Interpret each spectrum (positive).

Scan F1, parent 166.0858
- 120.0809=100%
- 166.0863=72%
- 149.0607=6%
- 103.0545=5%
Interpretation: Ion formula C9H12NO2+; adduct and structure open. Class: Carboxylic acids and derivatives. A better scan would help confirm this. tR 0.8 min.
Peak assignments: m/z 166.0863 C9H12NO2+ (precursor); m/z 120.0809 C8H10N+ (CH2O2 lost); m/z 103.0545 C8H7+ (CH5NO2 lost)

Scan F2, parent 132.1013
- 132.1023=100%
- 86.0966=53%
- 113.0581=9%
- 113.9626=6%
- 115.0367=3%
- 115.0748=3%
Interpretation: C6H14NO2+; most likely C6H13NO2 as [M+H]+. No structure assigned. Class: Carboxylic acids and derivatives. A better scan would help confirm this. tR 0.8 min.
Possible structures for C6H13NO2 [M+H]+ (probability): Isoleucine, CCC(C)C(N)C(=O)O 0.14; Leucine, CC(C)CC(N)C(=O)O 0.03; other 0.83
Peak assignments: m/z 132.1023 C6H14NO2+ (precursor); m/z 115.0748 C6H11O2+ (NH3 lost); m/z 86.0966 C5H12N+ (CH2O2 lost)

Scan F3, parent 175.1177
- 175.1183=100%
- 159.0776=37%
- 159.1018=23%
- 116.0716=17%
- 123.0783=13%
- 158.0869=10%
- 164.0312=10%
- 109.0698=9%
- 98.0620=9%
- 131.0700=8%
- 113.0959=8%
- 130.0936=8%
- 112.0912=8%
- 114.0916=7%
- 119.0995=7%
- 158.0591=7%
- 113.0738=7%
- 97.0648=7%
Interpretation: Ion formula C6H15N4O2+; adduct and structure open. A better scan would help confirm this. tR 0.8 min.

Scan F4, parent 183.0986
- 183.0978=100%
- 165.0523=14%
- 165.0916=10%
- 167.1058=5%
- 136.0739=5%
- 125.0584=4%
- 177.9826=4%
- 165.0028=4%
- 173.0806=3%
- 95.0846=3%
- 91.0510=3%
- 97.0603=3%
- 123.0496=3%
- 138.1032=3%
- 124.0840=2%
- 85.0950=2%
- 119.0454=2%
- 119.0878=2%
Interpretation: Not annotated. tR 0.8 min.

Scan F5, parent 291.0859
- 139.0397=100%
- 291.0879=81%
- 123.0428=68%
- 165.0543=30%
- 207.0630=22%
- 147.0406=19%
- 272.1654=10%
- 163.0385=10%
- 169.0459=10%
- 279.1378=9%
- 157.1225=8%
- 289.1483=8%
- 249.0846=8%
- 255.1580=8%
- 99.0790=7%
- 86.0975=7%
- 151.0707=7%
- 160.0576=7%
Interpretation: Ion formula C15H15O6+; adduct and structure open. A better scan would help confirm this. tR 0.9 min.
Possible structures for C15H14O6 [M+H]+ (probability): epicatechin, Oc1cc(O)c2c(c1)OC(c1ccc(O)c(O)c1)C(O)C2 0.23; 3`,4,4`,5,7-Pentahydroxyflavan, Oc1cc(O)c2c(c1)OC(c1ccc(O)c(O)c1)CC2O 0.04; Mesquitol, Oc1ccc(C2Oc3c(ccc(O)c3O)CC2O)cc1O 0.03; other 0.70
Peak assignments: m/z 291.0879 C15H15O6+ (precursor); m/z 165.0543 C9H9O3+; m/z 163.0385 C9H7O3+; m/z 139.0397 C7H7O3+; m/z 123.0428 C7H7O2+

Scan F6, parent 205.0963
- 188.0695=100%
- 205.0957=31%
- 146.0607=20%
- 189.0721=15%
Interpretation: [M+H]+ of C11H12N2O2, probably Tryptophan, NC(Cc1c[nH]c2ccccc12)C(=O)O. Class: Indoles and derivatives. A better scan would help confirm this. tR 0.9 min.
Possible structures for C11H12N2O2 [M+H]+ (probability): Tryptophan, NC(Cc1c[nH]c2ccccc12)C(=O)O 0.87; other 0.13
Peak assignments: m/z 205.0957 C11H13N2O2+ (precursor); m/z 188.0695 C11H10NO2+ (NH3 lost); m/z 146.0607 C9H8NO+ (C2H5NO lost)

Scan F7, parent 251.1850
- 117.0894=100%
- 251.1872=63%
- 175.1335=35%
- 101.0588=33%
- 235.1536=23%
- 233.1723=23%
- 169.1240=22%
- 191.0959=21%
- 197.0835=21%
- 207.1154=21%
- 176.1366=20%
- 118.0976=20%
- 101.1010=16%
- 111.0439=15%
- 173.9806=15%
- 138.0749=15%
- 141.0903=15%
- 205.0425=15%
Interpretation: Low-mass fragments fit 118.0976 C4H12N3O+. tR 0.9 min.

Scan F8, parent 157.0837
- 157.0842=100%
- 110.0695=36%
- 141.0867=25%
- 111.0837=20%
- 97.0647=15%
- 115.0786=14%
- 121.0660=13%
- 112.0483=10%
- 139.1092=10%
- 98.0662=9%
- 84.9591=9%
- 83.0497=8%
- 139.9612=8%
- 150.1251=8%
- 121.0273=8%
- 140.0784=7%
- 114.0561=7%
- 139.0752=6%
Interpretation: Best ion formula, uncertain: C6H14NaO3+. A better scan would help confirm this. tR 0.9 min.

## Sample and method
Species named by the depositors: Homo sapiens
Instrument: maXis
Preparation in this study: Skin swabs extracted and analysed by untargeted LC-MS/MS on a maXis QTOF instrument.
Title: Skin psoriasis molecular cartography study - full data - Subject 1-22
